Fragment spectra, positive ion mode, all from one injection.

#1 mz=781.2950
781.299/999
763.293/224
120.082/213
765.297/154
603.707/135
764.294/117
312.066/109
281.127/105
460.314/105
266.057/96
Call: Fragments with one fitting formula: 120.082 C8H10N+. Often a marker: 120.082 (phenylalanine immonium); isomers are possible. tR 3.2 min.

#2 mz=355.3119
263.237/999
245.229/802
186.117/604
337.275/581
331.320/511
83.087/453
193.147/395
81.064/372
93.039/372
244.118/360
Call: Fragments with one fitting formula: 83.087 C6H11+. tR 6.7 min.

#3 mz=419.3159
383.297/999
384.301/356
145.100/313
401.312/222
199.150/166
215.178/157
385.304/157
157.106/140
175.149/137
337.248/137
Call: Ion formula probably C26H43O4+. Likely class: Steroids and steroid derivatives. (p = 0.89). tR 5.5 min.
Peaks: 175.149 = C13H19+ | 199.150 = C15H19+ | 383.297 = C26H39O2+ loss of 2 H2O

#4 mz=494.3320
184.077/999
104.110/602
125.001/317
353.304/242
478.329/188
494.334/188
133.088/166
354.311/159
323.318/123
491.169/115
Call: No annotation. tR 6.5 min.

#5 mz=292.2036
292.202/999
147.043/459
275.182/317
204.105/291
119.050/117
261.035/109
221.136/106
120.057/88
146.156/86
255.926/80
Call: Ion formula probably C16H26N3O2+. A better scan would help confirm this. tR 2.8 min.

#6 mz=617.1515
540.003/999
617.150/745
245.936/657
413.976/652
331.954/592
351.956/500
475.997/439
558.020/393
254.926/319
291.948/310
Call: Ion formula probably C27H30NaO15+. A better scan would help confirm this. Some main peaks are unassigned, so the spectrum may be mixed. tR 2.4 min.

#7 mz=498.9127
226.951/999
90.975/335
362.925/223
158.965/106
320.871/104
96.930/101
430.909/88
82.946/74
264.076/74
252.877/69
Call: Likely inorganic or metal-containing ion. A better scan would help confirm this. (p = 0.59). tR 9.7 min.

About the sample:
Organism or sample type: Homo sapiens
Acquired on: impact
Clinical group: healthy
Extract: ethanol-water (9:1)
Material: feces
Method: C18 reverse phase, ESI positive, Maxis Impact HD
Time: day 2
Title: Malawi Legume Study
